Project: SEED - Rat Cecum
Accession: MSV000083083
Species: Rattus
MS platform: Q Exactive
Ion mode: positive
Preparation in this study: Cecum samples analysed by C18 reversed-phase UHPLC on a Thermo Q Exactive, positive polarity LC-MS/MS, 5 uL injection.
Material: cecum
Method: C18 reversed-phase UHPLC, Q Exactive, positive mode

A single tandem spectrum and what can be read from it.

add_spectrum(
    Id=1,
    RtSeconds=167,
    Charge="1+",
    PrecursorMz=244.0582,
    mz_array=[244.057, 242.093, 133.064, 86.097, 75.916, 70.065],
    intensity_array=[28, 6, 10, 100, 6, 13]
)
The ion is C11H11NNaO4+. Another ion of the same compound would help confirm this. Much of the strong signal is not assigned to this ion.
